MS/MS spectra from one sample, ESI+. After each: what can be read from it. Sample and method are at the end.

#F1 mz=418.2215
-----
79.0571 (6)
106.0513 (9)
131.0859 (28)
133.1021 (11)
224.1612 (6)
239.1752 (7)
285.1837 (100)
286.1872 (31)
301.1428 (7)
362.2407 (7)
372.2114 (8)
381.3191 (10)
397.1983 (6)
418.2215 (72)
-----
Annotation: Composition C23H32NO6+; not identified further. Likely class: Prenol lipids. This scan alone may not settle the call. It comes off at 291 s.
Peaks:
  m/z 131.0859 C10H11+
  m/z 285.1837 C19H25O2+
  m/z 301.1428 C18H21O4+
  m/z 418.2215 precursor

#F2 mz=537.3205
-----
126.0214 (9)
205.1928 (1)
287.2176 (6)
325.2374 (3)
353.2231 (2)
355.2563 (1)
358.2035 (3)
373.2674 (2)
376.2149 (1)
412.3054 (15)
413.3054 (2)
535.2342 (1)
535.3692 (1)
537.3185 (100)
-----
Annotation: Tentative composition C25H49N2O8S+. This scan alone may not settle the call. It comes off at 285 s.
Candidates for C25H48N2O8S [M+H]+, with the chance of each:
  C[N+](C)(C)CC(CC(=O)[O-])OC(=O)CCCCCCCCCCCCCCC(=O)NCCS(=O)(=O)O (in silico): 12%
  other: 88%
Peaks:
  m/z 126.0214 C2H8NO3S+
  m/z 205.1928 C15H25+
  m/z 325.2374 C19H33O4+
  m/z 355.2563 C19H35N2O4+
  m/z 358.2035 C18H32NO4S+
  m/z 376.2149 C18H34NO5S+
  m/z 412.3054 C23H42NO5+
  m/z 413.3054 C24H45O3S+
  m/z 537.3185 precursor

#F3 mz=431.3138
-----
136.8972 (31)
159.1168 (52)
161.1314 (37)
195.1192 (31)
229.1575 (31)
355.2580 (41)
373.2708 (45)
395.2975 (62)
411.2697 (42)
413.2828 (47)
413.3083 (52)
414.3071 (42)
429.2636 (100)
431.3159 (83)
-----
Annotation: Composition C27H43O4+; not identified further. It comes off at 308 s.

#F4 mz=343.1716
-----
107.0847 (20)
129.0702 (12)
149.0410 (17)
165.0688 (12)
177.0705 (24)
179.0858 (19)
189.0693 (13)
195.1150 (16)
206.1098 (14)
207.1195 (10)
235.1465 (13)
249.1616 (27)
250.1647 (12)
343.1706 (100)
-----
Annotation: Ranked ion formulas (unconfirmed): C21H27O2S+ (61% of fragment height). By mass alone: 129.0702 C10H9+, 107.0847 C8H11+. It comes off at 311 s.

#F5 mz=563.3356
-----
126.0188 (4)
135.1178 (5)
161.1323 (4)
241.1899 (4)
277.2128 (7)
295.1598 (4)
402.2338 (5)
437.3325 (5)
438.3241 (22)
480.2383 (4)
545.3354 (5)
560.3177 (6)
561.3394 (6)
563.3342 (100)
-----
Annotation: Tentative composition C27H51N2O8S+. This scan alone may not settle the call. It comes off at 313 s.
Peaks:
  m/z 126.0188 C5H4NO3+
  m/z 161.1323 C12H17+
  m/z 241.1899 C13H25N2O2+
  m/z 277.2128 C13H29N2O4+
  m/z 402.2338 C19H34N2O7+•
  m/z 438.3241 C22H48NO5S+
  m/z 563.3342 precursor

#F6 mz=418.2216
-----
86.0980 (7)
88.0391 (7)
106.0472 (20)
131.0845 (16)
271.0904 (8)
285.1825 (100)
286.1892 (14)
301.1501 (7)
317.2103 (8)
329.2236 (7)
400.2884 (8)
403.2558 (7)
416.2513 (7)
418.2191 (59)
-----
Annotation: Tentative composition C23H32NO6+. It comes off at 293 s.
Peaks:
  m/z 88.0391 C3H6NO2+
  m/z 131.0845 C10H11+
  m/z 285.1825 C19H25O2+
  m/z 317.2103 C20H29O3+
  m/z 418.2191 precursor

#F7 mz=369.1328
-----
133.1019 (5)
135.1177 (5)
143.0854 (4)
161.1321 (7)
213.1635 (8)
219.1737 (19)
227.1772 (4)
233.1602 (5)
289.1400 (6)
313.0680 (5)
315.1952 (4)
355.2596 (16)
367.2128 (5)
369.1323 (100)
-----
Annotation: Tentative composition C16H26NaO6S+. Another ion of the same compound would help confirm this. It comes off at 297 s.

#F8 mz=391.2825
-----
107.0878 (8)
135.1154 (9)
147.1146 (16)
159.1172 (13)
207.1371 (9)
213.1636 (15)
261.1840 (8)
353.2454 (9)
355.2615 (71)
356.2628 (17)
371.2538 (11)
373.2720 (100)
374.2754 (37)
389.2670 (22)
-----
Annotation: Tentatively cholic acid, CC(CCC(=O)O)C1CCC2C3C(O)CC4CC(O)CCC4(C)C3CC(O)C12C or a related isomer (C24H40O5, [M+H-H2O]+). It comes off at 291 s.
Candidates, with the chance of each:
  3beta-Hydroxy-11-oxo-5beta-cholan-24-oic Acid, CC(CCC(=O)O)C1CCC2C3CCC4CC(O)CCC4(C)C3C(=O)CC12C as [M+H]+: 6%
  cholic acid, CC(CCC(=O)O)C1CCC2C3C(O)CC4CC(O)CCC4(C)C3CC(O)C12C as [M+H-H2O]+: 4%
  3a,7k-chenodeoxy-cholic-acid, CC(CCC(=O)O)C1CCC2C3C(=O)CC4CC(O)CCC4(C)C3CCC12C as [M+H]+: 4%
  other: 86%
Peaks:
  m/z 135.1154 C10H15+
  m/z 159.1172 C12H15+
  m/z 207.1371 C13H19O2+
  m/z 213.1636 C16H21+
  m/z 261.1840 C17H25O2+
  m/z 355.2615 C24H35O2+ (2 H2O lost)
  m/z 373.2720 C24H37O3+ (H2O lost)

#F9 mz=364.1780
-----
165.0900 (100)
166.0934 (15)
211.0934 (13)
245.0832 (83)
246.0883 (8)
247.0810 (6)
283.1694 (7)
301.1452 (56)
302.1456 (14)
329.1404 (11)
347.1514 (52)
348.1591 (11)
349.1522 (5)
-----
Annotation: Likely formula C16H26O6S ([M+NH4]+, ion C16H30NO6S+). It comes off at 290 s.
Peaks:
  m/z 165.0900 C10H13O2+
  m/z 245.0832 C11H17O4S+
  m/z 301.1452 C15H25O4S+ (CH5NO2 lost)
  m/z 329.1404 C16H25O5S+ (H2O + NH3 lost)
  m/z 347.1514 C16H27O6S+ (NH3 lost)

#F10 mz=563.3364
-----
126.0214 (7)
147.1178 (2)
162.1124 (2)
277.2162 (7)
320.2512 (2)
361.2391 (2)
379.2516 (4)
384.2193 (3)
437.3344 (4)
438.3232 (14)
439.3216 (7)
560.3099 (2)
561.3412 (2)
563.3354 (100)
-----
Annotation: Tentative composition C27H51N2O8S+. This scan alone may not settle the call. It comes off at 309 s.
Candidates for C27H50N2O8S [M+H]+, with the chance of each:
  C[N+](C)(C)CC(CC(=O)[O-])OC(=O)CCCCCCCC=CCCCCCCCC(=O)NCCS(=O)(=O)O (in silico): 10%
  other: 90%
Peaks:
  m/z 126.0214 C2H8NO3S+
  m/z 162.1124 C7H16NO3+
  m/z 320.2512 C21H36S+•
  m/z 361.2391 C19H37O4S+
  m/z 379.2516 C19H39O5S+
  m/z 384.2193 C20H34NO4S+
  m/z 437.3344 C25H45N2O4+
  m/z 438.3232 C22H48NO5S+
  m/z 563.3354 precursor

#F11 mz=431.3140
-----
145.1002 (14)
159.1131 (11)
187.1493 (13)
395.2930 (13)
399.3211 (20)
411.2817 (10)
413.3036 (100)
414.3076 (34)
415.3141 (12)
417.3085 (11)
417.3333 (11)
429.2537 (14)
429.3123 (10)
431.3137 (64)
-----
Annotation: Composition C27H43O4+; not identified further. It comes off at 295 s.

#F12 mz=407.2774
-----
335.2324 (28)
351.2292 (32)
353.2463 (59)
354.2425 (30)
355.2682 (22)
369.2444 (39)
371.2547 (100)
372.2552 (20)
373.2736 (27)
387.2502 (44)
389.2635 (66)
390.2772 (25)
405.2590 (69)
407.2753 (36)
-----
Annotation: Likely formula C24H38O5 ([M+H]+, ion C24H39O5+). It comes off at 292 s.

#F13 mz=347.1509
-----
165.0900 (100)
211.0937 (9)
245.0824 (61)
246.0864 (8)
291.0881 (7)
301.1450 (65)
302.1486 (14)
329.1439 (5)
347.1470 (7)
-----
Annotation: Likely formula C16H26O6S ([M+H]+, ion C16H27O6S+). It comes off at 290 s.
Peaks:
  m/z 165.0900 C10H13O2+
  m/z 245.0824 C11H17O4S+
  m/z 291.0881 C12H19O6S+ (C4H8 lost)
  m/z 301.1450 C15H25O4S+ (CH2O2 lost)
  m/z 347.1470 precursor

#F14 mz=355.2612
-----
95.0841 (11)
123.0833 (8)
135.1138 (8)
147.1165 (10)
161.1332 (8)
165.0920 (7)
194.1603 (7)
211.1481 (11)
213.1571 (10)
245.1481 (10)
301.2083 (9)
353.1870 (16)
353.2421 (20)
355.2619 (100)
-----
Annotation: Tentative composition C24H35O2+. May be an in-source fragment. It comes off at 285 s.

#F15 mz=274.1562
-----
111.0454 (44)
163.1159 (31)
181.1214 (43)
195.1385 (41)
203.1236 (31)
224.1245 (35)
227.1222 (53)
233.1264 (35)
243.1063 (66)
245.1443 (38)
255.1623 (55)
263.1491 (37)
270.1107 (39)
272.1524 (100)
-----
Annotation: Not annotated. It comes off at 311 s.

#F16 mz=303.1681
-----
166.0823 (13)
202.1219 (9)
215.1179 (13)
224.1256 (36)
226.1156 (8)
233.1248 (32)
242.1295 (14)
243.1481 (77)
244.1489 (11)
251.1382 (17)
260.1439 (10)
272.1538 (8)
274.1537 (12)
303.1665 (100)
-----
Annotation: Tentative composition C17H23N2O3+. May be an in-source fragment. It comes off at 301 s.
Peaks:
  m/z 202.1219 C13H16NO+
  m/z 215.1179 C13H15N2O+ (C4H8O2 lost)
  m/z 224.1256 C12H18NO3+ (C5H5N lost)
  m/z 242.1295 C16H18O2+•
  m/z 243.1481 C15H19N2O+ (C2H4O2 lost)
  m/z 251.1382 C13H19N2O3+ (C4H4 lost)
  m/z 303.1665 precursor

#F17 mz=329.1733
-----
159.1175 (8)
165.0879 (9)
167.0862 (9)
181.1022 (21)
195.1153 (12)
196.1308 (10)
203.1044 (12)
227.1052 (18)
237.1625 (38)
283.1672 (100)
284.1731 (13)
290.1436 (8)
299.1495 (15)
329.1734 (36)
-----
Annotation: Likely formula C20H24O4 ([M+H]+, ion C20H25O4+). It comes off at 288 s.
Peaks:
  m/z 195.1153 C15H15+
  m/z 203.1044 C13H15O2+
  m/z 227.1052 C15H15O2+
  m/z 237.1625 C18H21+ (C2H4O4 lost)
  m/z 283.1672 C19H23O2+ (CH2O2 lost)
  m/z 329.1734 precursor

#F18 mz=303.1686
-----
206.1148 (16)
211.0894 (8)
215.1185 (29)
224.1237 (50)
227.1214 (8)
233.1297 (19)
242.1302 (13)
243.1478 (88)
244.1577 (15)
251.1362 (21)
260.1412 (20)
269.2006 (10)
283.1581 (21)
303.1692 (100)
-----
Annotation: Tentative composition C17H23N2O3+. May be an in-source fragment. It comes off at 303 s.
Peaks:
  m/z 215.1185 C13H15N2O+ (C4H8O2 lost)
  m/z 242.1302 C16H18O2+•
  m/z 243.1478 C15H19N2O+ (C2H4O2 lost)
  m/z 244.1577 C15H20N2O+•
  m/z 251.1362 C13H19N2O3+ (C4H4 lost)
  m/z 260.1412 C16H20O3+•
  m/z 303.1692 precursor

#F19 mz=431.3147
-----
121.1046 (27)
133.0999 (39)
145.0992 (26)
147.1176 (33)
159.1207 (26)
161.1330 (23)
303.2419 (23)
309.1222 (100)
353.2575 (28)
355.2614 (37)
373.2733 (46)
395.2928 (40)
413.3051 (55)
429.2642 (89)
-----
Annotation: Tentative composition C27H43O4+. It comes off at 311 s.

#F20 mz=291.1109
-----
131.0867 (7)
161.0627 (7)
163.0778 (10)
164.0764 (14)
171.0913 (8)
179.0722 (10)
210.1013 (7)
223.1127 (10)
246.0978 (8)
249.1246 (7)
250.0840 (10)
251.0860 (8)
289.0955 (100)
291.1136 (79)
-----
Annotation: Tentative composition C18H15N2O2+. This scan alone may not settle the call. It comes off at 284 s.

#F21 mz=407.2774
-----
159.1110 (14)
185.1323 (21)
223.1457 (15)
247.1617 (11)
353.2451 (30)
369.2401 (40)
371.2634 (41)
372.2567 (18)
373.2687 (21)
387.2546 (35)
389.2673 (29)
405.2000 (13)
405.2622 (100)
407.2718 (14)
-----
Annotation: Composition C24H39O5+; not identified further. It comes off at 293 s.

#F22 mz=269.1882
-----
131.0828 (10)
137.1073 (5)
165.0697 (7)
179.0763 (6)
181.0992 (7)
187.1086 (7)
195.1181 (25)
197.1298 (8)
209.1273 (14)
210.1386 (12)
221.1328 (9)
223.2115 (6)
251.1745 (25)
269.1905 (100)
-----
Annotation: Tentative composition C19H25O+. It comes off at 305 s.

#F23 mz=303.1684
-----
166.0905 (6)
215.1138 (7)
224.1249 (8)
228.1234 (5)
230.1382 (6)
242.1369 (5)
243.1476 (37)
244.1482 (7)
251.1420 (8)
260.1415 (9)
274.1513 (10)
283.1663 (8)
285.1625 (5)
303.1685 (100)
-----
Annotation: Tentative composition C17H23N2O3+. May be an in-source fragment. It comes off at 302 s.

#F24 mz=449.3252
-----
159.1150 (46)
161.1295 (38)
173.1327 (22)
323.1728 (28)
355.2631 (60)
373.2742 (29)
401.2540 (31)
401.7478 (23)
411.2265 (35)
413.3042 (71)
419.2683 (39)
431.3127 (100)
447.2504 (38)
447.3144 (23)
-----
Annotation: Composition C27H45O5+; not identified further. Much of the strong signal is not assigned to this ion. It comes off at 297 s.

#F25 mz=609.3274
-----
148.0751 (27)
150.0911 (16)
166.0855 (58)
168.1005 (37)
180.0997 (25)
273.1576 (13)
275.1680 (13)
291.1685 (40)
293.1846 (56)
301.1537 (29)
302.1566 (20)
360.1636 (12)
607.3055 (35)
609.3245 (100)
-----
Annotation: Likely formula C33H44N4O7 ([M+H]+, ion C33H45N4O7+). This scan alone may not settle the call. It comes off at 303 s.
Peaks:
  m/z 148.0751 C9H10NO+
  m/z 150.0911 C9H12NO+
  m/z 166.0855 C9H12NO2+
  m/z 168.1005 C9H14NO2+
  m/z 273.1576 C16H21N2O2+
  m/z 291.1685 C16H23N2O3+
  m/z 293.1846 C16H25N2O3+
  m/z 301.1537 C17H21N2O3+
  m/z 360.1636 C14H24N4O7+•
  m/z 609.3245 precursor

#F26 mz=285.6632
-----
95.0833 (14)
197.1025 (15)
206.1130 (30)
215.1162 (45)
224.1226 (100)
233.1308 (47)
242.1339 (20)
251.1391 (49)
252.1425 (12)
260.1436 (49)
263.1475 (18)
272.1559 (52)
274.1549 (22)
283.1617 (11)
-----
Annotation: No confident match or formula. It comes off at 301 s.

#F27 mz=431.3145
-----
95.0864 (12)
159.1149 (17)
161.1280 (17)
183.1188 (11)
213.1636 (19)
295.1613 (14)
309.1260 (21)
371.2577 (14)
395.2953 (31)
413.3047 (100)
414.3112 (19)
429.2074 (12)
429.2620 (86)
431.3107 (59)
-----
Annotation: Composition C27H43O4+; not identified further. It comes off at 310 s.

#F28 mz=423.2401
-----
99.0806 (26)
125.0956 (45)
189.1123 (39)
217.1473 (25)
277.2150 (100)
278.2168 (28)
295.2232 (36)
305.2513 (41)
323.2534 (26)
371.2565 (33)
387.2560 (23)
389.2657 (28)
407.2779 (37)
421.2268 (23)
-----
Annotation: By mass alone: 99.0806 C6H11O+. It comes off at 310 s.

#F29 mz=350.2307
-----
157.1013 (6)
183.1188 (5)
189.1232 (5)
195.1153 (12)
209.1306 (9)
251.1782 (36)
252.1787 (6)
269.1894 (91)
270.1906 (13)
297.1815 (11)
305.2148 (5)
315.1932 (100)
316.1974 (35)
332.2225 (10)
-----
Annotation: Tentatively CC(C)(O)c1ccc2c(c1)C(O)CC1C(C)(C(=O)O)CCCC21C or a related isomer (C20H28O4, [M+NH4]+). It comes off at 304 s.
Candidates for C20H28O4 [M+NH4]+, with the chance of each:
  CC(C)(O)c1ccc2c(c1)C(O)CC1C(C)(C(=O)O)CCCC21C: 27%
  CC(CO)c1ccc2c(c1)C(O)CC1C(C)(C(=O)O)CCCC21C: 12%
  1beta,7beta-Dihydroxydehydroabietic acid, CC(C)c1ccc2c(c1)C(O)CC1C(C)(C(=O)O)CCC(O)C21C: 5%
  CC(C)(O)c1ccc2c(c1)CCC1C(C)(C(=O)O)CCC(O)C21C: 3%
  CC(O)(CO)c1ccc2c(c1)CCC1C(C)(C(=O)O)CCCC21C: 3%
  other: 50%
Peaks:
  m/z 157.1013 C12H13+
  m/z 251.1782 C19H23+ (CH9NO4 lost)
  m/z 269.1894 C19H25O+ (CH7NO3 lost)
  m/z 297.1815 C20H25O2+ (2 H2O + NH3 lost)
  m/z 315.1932 C20H27O3+ (H2O + NH3 lost)
  m/z 332.2225 C20H30NO3+ (H2O lost)

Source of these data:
Sample origin: Mus musculus
Mass spectrometer: maXis
Preparation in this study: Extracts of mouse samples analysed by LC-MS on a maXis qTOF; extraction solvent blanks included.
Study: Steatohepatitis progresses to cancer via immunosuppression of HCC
